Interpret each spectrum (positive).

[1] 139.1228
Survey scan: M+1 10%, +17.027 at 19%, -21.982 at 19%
139.1228 999 C8H15N2+ precursor
111.0916 105 C6H11N2+ (C2H4 lost)
98.0966 96 C6H12N+ (C2H3N lost)
97.0757 48 C5H9N2+ (C3H6 lost)
92.1103 163
79.9474 39
70.0652 63 C4H8N+ (C4H7N lost)
Call: Ion formula C8H15N2+; adduct and structure open. Retention time: 514 s. CE 50.

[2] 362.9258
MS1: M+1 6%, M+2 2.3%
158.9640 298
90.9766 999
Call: Probably not a sample metabolite as such: salt cluster ion, C5H5O10Na6+. Retention time: 514 s. CE 50.

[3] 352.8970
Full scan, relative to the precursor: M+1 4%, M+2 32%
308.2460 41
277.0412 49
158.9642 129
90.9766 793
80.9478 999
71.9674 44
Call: Likely inorganic or metal-containing ion. Retention time: 514 s. CE 50.

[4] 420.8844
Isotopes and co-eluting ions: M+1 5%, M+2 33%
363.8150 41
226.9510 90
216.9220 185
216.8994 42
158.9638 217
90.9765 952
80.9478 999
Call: Likely inorganic or metal-containing ion. Retention time: 514 s. CE 50.

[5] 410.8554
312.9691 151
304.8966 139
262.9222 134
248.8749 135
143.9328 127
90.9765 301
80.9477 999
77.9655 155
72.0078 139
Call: Likely inorganic or metal-containing ion. Retention time: 514 s. CE 50.

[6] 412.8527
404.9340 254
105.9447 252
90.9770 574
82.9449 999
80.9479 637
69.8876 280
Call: Likely inorganic or metal-containing ion. This scan alone may not settle the call. Retention time: 514 s. CE 50.

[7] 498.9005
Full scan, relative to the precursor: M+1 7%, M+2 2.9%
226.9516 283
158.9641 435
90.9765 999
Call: Probably not a sample metabolite as such: salt cluster ion, C7H3O10F6Na6+. Retention time: 515 s. CE 50.

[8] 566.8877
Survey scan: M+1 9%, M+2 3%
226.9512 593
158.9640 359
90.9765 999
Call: Likely inorganic or metal-containing ion. Retention time: 515 s. CE 50.

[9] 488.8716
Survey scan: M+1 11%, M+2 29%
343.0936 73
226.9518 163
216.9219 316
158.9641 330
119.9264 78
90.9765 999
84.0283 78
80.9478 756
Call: Likely inorganic or metal-containing ion. Retention time: 515 s. CE 50.

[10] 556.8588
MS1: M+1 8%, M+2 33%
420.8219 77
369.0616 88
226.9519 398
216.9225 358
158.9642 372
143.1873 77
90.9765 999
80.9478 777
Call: Likely inorganic or metal-containing ion. Retention time: 515 s. CE 50.

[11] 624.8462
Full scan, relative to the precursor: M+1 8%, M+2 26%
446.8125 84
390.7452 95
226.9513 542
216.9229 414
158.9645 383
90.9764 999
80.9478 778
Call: Likely inorganic or metal-containing ion. Retention time: 515 s. CE 50.

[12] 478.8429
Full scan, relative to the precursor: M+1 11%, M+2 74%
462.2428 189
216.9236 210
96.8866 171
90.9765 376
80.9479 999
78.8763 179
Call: Likely inorganic or metal-containing ion. Retention time: 515 s. CE 50.

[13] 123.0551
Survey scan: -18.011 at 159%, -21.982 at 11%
123.0551 999 C6H7N2O+ precursor
80.0494 212 C5H6N+ (HNCO lost)
76.0943 210
Call: Likely formula C6H6N2O ([M+H]+, ion C6H7N2O+). This scan alone may not settle the call. Retention time: 516 s. CE 50.
Chance of each structure for C6H6N2O [M+H]+: Nicotinamide, NC(=O)c1cccnc1 30%; Isonicotinamide, NC(=O)c1ccncc1 30%; not listed 40%

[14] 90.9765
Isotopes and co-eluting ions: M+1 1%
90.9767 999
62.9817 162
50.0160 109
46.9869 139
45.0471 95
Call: Likely inorganic or metal-containing ion. Retention time: 516 s. CE 50.

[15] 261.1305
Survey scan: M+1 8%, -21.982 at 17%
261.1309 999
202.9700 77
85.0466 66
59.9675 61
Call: Best ion formula, uncertain: C10H22NaO6+. Another ion of the same compound would help confirm this. Retention time: 516 s. CE 50.

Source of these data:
Acquired on: Thermo Orbitrap Exploris 240
Sample: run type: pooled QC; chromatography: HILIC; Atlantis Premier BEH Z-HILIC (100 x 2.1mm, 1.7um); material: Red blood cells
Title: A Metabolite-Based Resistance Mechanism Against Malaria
